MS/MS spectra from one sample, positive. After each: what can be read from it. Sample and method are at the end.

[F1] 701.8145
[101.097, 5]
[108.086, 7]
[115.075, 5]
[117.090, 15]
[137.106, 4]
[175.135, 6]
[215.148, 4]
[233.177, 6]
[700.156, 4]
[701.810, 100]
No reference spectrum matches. No confident formula. Observed at 9.6 min.

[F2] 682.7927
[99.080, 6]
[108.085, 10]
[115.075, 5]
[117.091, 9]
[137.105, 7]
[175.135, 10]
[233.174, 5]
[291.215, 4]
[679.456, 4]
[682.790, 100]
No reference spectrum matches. No confident formula. Fragments with one fitting formula: 117.091 C6H13O2+, 115.075 C6H11O2+, 99.080 C6H11O+. Observed at 8.7 min.

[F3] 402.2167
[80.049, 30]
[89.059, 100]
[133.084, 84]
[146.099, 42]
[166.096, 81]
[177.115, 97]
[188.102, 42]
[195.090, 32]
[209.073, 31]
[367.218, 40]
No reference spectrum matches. No confident formula. Fragments with one fitting formula: 89.059 C4H9O2+, 80.049 C5H6N+. Observed at 3.1 min.

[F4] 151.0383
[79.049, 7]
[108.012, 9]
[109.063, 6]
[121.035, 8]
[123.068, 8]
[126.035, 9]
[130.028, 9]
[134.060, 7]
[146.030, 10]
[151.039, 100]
Ion formula probably C8H7O3+. May be an in-source fragment. Observed at 1.8 min.

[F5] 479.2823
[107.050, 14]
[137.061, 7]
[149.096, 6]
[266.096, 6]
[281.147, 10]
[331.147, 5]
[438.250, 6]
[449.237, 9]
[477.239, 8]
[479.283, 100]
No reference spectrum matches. No confident formula. Fragments with one fitting formula: 149.096 C10H13O+. Observed at 3.0 min.

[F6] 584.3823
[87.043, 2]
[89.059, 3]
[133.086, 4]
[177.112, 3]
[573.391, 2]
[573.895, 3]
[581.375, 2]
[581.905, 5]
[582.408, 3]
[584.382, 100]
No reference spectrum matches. No confident formula. Fragments with one fitting formula: 133.086 C6H13O3+, 89.059 C4H9O2+. Observed at 7.5 min.

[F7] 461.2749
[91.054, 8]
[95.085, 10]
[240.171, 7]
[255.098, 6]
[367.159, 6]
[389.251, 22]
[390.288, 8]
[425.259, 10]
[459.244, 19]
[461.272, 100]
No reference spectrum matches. No confident formula. Fragments with one fitting formula: 95.085 C7H11+, 91.054 C7H7+. Observed at 3.9 min.

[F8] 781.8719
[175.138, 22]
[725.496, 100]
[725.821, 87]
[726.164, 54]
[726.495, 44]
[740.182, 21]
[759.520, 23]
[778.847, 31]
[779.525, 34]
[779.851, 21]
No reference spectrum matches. No confident formula. Observed at 10.3 min.

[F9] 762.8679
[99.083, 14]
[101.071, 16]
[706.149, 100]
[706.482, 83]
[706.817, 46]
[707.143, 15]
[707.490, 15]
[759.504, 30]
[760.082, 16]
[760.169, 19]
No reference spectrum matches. No confident formula. Fragments with one fitting formula: 101.071 C4H9N2O+. Observed at 10.0 min.
